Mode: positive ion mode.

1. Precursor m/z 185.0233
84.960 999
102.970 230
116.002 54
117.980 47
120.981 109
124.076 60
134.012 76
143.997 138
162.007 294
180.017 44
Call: Likely calcium adduct ion: CaC5H9N2O3+. Estimated probability 0.93. RT 2.4 min.

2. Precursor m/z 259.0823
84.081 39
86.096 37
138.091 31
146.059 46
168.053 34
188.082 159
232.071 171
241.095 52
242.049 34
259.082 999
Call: Ion C12H11N4O3+, likely [M+H]+ of C12H10N4O3; structure open. A better scan would help confirm this. Estimated probability 0.91. RT 2.4 min.
Chance of each structure for C12H10N4O3 [M+H]+: 8-methoxy-7-methyl-1H-benzo[g]pteridine-2,4-dione, COc1cc2nc3[nH]c(=O)[nH]c(=O)c3nc2cc1C, p=9% | 11-hydroxylumichrome, Cc1cc2nc3[nH]c(=O)[nH]c(=O)c3nc2cc1CO, p=6% | other, p=85%
Peak assignments: 146.059 C9H8NO+ loss of C3H3N3O2 | 168.053 C7H8N2O3+• | 188.082 C10H10N3O+ loss of C2HNO2 | 232.071 C11H10N3O3+ loss of HCN | 259.082 C12H11N4O3+ precursor

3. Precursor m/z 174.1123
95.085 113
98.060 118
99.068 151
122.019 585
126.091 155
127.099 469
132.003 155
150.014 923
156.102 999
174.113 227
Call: Ion C8H16NO3+, likely [M+H]+ of C8H15NO3; structure open. Estimated probability 0.77. RT 2.4 min.
Peak assignments: 95.085 C7H11+ loss of CH5NO3 | 98.060 C5H8NO+ loss of C3H8O2 | 126.091 C7H12NO+ loss of CH4O2 | 156.102 C8H14NO2+ loss of H2O | 174.113 C8H16NO3+ precursor

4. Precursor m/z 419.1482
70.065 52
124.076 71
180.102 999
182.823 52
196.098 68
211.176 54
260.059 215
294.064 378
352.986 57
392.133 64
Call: Low-mass fragments fit 124.076 C7H10NO+, 70.065 C4H8N+. Formula: undetermined. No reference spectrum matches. RT 2.4 min.

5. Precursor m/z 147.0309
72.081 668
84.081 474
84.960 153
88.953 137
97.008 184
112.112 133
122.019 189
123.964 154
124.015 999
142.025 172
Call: Formula: undetermined. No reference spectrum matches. RT 2.4 min.

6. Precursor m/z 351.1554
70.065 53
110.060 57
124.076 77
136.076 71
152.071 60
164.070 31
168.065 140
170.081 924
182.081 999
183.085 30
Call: Low-mass fragments fit 170.081 C8H12NO3+, 168.065 C8H10NO3+, 152.071 C8H10NO2+, 136.076 C8H10NO+, 124.076 C7H10NO+, 110.060 C6H8NO+, 70.065 C4H8N+. Tentative formulas, best first: C17H23N2O6+, score 0.24. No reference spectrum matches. RT 2.4 min.

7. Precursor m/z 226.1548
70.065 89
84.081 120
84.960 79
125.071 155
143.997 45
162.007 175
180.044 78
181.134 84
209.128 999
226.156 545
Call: Best ion formula, uncertain: C11H20N3O2+. Estimated probability 0.60. RT 2.4 min.
Chance of each structure for C11H19N3O2 [M+H]+: NCCCCC1NC(=O)C2CCCN2C1=O, p=35% | other, p=65%
Peak assignments: 70.065 C4H8N+ loss of C7H12N2O2 | 84.081 C5H10N+ loss of C6H10N2O2 | 125.071 C6H9N2O+ loss of C5H11NO | 181.134 C10H17N2O+ loss of CH3NO | 209.128 C11H17N2O2+ loss of NH3 | 226.156 C11H20N3O2+ precursor

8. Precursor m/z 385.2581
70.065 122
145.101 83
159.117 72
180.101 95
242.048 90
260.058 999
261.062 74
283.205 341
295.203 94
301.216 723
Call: Low-mass fragments fit 159.117 C12H15+, 145.101 C11H13+, 70.065 C4H8N+. Formula: undetermined. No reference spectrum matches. RT 2.4 min.

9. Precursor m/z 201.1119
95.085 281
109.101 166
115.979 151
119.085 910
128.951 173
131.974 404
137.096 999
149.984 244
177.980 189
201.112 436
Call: Ion C10H17O4+, likely [M+H]+ of C10H16O4; structure open. Estimated probability 0.81. RT 2.4 min.
Chance of each structure: 2-(cyclohexylmethyl)propanedioic acid, O=C(O)C(CC1CCCCC1)C(=O)O as [M+H]+, p=7% | Hydroxysebacic acid, O=C(O)CCCCCCC(O)CC(=O)O as [M+H-H2O]+, p=6% | other, p=87%
Peak assignments: 95.085 C7H11+ loss of C3H6O4 | 109.101 C8H13+ loss of C2H4O4 | 119.085 C9H11+ loss of CH6O4 | 137.096 C9H13O+ loss of CH2O2 + H2O | 201.112 C10H17O4+ precursor

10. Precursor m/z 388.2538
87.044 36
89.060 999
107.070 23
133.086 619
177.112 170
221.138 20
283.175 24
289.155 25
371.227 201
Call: Tentatively Octaethylene glycol, OCCOCCOCCOCCOCCOCCOCCOCCO (C16H34O9, [M+NH4]+). Likely class: Organooxygen compounds. Estimated probability 0.53. RT 2.4 min.
Chance of each structure for C16H34O9 [M+NH4]+: Octaethylene glycol, OCCOCCOCCOCCOCCOCCOCCOCCO, p=53% | other, p=47%
Peak assignments: 89.060 C4H9O2+ | 133.086 C6H13O3+ | 177.112 C8H17O4+ | 371.227 C16H35O9+ loss of NH3

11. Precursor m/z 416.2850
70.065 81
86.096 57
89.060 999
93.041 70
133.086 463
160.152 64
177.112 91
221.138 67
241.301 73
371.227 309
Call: Ion C18H42NO9+, likely [M+NH4]+ of C18H38O9; structure open. Estimated probability 0.81. RT 2.4 min.
Chance of each structure for C18H38O9 [M+NH4]+: 3,6,9,12,15,18,21,24-octaoxahexacosan-1-ol, CCOCCOCCOCCOCCOCCOCCOCCOCCO, p=41% | other, p=59%
Peak assignments: 89.060 C4H9O2+ | 133.086 C6H13O3+ | 177.112 C8H17O4+ | 221.138 C10H21O5+ loss of C8H21NO4 | 371.227 C16H35O9+ loss of C2H7N

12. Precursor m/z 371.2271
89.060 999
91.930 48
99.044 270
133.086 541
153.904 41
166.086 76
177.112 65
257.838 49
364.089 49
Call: [M+H]+ of C16H34O9, probably Octaethylene glycol, OCCOCCOCCOCCOCCOCCOCCOCCO. Estimated probability 0.89. RT 2.4 min.
Chance of each structure for C16H34O9 [M+H]+: Octaethylene glycol, OCCOCCOCCOCCOCCOCCOCCOCCO, p=89% | other, p=11%
Peak assignments: 89.060 C4H9O2+ (*CCOCCO) | 99.044 C5H7O2+ | 133.086 C6H13O3+ (*CCOCCOCCO) | 177.112 C8H17O4+ (*CCOCCOCCOCCO)

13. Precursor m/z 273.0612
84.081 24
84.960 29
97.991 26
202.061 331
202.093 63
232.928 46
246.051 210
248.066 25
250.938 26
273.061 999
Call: Reads as metal adduct ion. Estimated probability 0.52. RT 2.4 min.

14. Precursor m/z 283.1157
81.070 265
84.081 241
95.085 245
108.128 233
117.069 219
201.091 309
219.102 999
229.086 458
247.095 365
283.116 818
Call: Neutral losses: 2 H2O to 247.095. Low-mass fragments fit 117.069 C9H9+, 95.085 C7H11+, 84.081 C5H10N+, 81.070 C6H9+. Formula: undetermined. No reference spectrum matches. RT 2.5 min.

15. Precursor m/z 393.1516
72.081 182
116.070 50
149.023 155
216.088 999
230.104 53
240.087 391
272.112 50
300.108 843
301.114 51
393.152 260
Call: Tentatively COC(=O)NC(C(=O)OC)C(O)Cc1c(C)nc2n(C)c3nc[nH]c3c(=O)n12 (C16H20N6O6, [M+H]+). Likely class: Carboxylic acids and derivatives. Estimated probability 0.64. RT 2.5 min.
Chance of each structure for C16H20N6O6 [M+H]+: COC(=O)NC(C(=O)OC)C(O)Cc1c(C)nc2n(C)c3nc[nH]c3c(=O)n12, p=64% | COC(=O)NC(CC(O)c1c(C)nc2n(C)c3nc[nH]c3c(=O)n12)C(=O)OC (in silico), p=3% | other, p=33%
Peak assignments: 72.081 C4H10N+ | 116.070 C5H10NO2+ | 149.023 C8H5O3+ | 216.088 C10H10N5O+ loss of C6H11NO5 | 230.104 C11H12N5O+ loss of C5H9NO5 | 272.112 C12H18NO6+ loss of C4H3N5 | 300.108 C14H14N5O3+ loss of C2H7NO3 | 393.152 C16H21N6O6+ precursor

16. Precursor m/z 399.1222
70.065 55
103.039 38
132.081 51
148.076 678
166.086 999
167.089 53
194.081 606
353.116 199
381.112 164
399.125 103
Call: Neutral losses: H2O to 381.112, CH2O2 to 353.116. Tentative formulas, best first: C17H23N2O7S+, score 0.57. Top candidate: [M+H]+ of C17H22N2O7S. Under C17H23N2O7S+: peaks explained: 381.112 C17H21N2O6S+, 353.116 C16H21N2O5S+, 194.081 C10H12NO3+, 166.086 C9H12NO2+, 148.076 C9H10NO+, 132.081 C9H10N+, 70.065 C4H8N+. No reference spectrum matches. RT 2.5 min.

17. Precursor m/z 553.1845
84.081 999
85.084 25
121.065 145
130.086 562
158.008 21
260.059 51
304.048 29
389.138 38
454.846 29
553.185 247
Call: Low-mass fragments fit 130.086 C6H12NO2+, 121.065 C8H9O+, 84.081 C5H10N+. Tentative formulas, best first: C25H33N2O10S+, score 0.27. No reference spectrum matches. RT 2.5 min.

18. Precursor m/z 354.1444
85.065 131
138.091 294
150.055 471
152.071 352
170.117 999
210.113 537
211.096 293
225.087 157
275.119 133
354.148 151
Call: Ion C19H20N3O4+, likely [M+H]+ of C19H19N3O4; structure open. Estimated probability 0.86. RT 2.5 min.
Chance of each structure for C19H19N3O4 [M+H]+: Cc1ncc(CO)c(C2NC(C(=O)O)Cc3c2[nH]c2ccccc32)c1O, p=15% | Cc1ncc(CO)c(C=NC(Cc2c[nH]c3ccccc23)C(=O)O)c1O, p=10% | O=C(O)C1=CC(=CC=NC(Cc2c[nH]c3ccccc23)C(=O)O)CCN1, p=4% | other, p=71%
Peak assignments: 85.065 C5H9O+ | 138.091 C8H12NO+ | 150.055 C8H8NO2+ | 152.071 C8H10NO2+ | 210.113 C11H16NO3+ loss of C8H4N2O | 211.096 C11H15O4+ loss of C8H5N3 | 225.087 C10H13N2O4+ loss of C9H7N | 275.119 C18H15N2O+ loss of CH5NO3 | 354.148 C19H20N3O4+ precursor

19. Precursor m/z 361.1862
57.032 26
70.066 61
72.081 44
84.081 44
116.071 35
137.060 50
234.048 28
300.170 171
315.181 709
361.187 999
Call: Best ion formula, uncertain: C18H25N4O4+. Estimated probability 0.66. RT 2.5 min.
Peak assignments: 70.066 C4H8N+ | 72.081 C4H10N+ | 84.081 C5H10N+ | 116.071 C5H10NO2+ | 137.060 C8H9O2+ | 300.170 C17H22N3O2+ loss of CH3NO2 | 315.181 C17H23N4O2+ loss of CH2O2 | 361.187 C18H25N4O4+ precursor

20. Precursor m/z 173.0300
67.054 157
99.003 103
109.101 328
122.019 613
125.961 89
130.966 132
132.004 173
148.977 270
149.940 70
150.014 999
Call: Reads as inorganic or metal-containing ion. A better scan would help confirm this. Estimated probability 0.78. RT 2.5 min.

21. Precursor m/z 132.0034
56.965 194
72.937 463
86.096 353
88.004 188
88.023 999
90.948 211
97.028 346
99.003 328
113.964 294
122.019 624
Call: Formula: undetermined. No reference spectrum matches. RT 2.5 min.

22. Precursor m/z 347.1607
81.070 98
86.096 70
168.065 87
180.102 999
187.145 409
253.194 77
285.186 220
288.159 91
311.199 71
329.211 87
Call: Low-mass fragments fit 168.065 C8H10NO3+, 86.096 C5H12N+, 81.070 C6H9+. Formula: undetermined. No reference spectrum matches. RT 2.5 min.

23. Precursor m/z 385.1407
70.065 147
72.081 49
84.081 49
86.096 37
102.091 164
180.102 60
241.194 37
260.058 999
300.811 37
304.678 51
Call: Low-mass fragments fit 102.091 C5H12NO+, 70.065 C4H8N+. Formula: undetermined. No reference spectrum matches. RT 2.5 min.

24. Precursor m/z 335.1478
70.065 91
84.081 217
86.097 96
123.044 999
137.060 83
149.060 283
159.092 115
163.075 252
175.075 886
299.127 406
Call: Neutral losses: 2 H2O to 299.127. Low-mass fragments fit 159.092 C10H11N2+, 137.060 C8H9O2+, 123.044 C7H7O2+, 86.097 C5H12N+, 84.081 C5H10N+, 70.065 C4H8N+. Formula: undetermined. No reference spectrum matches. RT 2.5 min.

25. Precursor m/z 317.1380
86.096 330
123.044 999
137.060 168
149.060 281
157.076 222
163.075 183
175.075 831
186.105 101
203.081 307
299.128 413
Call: Neutral losses: H2O to 299.128. Low-mass fragments fit 157.076 C10H9N2+, 123.044 C7H7O2+, 86.096 C5H12N+. Formula: undetermined. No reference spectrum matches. RT 2.5 min.

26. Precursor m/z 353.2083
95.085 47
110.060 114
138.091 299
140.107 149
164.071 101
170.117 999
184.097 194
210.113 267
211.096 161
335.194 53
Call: Low-mass fragments fit 170.117 C9H16NO2+, 140.107 C8H14NO+, 138.091 C8H12NO+, 110.060 C6H8NO+. Formula: undetermined. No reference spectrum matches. RT 2.5 min.

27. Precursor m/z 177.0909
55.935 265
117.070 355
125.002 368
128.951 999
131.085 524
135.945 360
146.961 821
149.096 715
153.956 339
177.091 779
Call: Best ion formula, uncertain: C11H13O2+. Some main peaks are unassigned, so the spectrum may be mixed. RT 2.5 min.

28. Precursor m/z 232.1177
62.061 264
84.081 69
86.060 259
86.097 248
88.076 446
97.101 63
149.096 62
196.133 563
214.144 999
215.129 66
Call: The ion is C10H18NO5+. This ion alone may not settle the call. Some main peaks are unassigned, so the spectrum may be mixed. RT 2.6 min.

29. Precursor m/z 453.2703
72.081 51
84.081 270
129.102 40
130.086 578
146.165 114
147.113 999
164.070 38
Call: Best ion formula, uncertain: C22H37N4O6+. This ion alone may not settle the call. Estimated probability 0.89. RT 2.6 min.
Peak assignments: 72.081 C4H10N+ | 84.081 C5H10N+ | 129.102 C6H13N2O+ | 130.086 C6H12NO2+ | 146.165 C7H20N3+ | 147.113 C6H15N2O2+

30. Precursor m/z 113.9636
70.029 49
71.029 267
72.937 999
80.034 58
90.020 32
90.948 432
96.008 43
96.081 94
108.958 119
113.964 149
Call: Likely iron adduct ion: FeC2H4NO+. Estimated probability 0.97. RT 2.6 min.

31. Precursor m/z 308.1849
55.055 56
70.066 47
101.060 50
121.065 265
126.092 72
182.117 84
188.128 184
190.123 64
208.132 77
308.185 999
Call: Best ion formula, uncertain: C17H26NO4+. Estimated probability 0.74. RT 2.6 min.
Peak assignments: 55.055 C4H7+ | 70.066 C4H8N+ | 101.060 C5H9O2+ | 121.065 C8H9O+ loss of C9H17NO3 | 126.092 C7H12NO+ loss of C10H14O3 | 182.117 C10H16NO2+ loss of C7H10O2 | 188.128 C9H18NO3+ loss of C8H8O | 190.123 C12H16NO+ loss of C5H10O3 | 208.132 C12H18NO2+ loss of C5H8O2 | 308.185 C17H26NO4+ precursor

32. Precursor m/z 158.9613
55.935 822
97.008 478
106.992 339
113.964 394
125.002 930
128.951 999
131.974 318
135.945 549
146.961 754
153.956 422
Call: Reads as inorganic or metal-containing ion. Estimated probability 0.80. RT 2.6 min.

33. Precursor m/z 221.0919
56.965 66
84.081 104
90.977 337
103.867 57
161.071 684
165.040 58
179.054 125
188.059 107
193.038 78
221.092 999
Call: Best ion formula, uncertain: C11H13N2O3+. Estimated probability 0.51. RT 2.6 min.
Peak assignments: 84.081 C5H10N+ loss of C6H3NO3 | 161.071 C9H9N2O+ loss of C2H4O2 | 221.092 C11H13N2O3+ precursor

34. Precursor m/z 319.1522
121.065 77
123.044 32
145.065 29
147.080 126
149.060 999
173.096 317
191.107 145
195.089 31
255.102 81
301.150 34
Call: Best ion formula, uncertain: C18H23O5+. Estimated probability 0.70. RT 2.6 min.
Peak assignments: 121.065 C8H9O+ loss of C10H14O4 | 147.080 C10H11O+ loss of C8H12O4 | 149.060 C9H9O2+ loss of C9H14O3 | 173.096 C12H13O+ loss of C6H10O4 | 191.107 C12H15O2+ loss of C6H8O3 | 255.102 C16H15O3+ loss of C2H8O2

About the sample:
Organism or sample type: Rattus norvegicus
Mass spectrometer: maXis
Method: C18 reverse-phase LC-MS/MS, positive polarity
Material: feces
Study: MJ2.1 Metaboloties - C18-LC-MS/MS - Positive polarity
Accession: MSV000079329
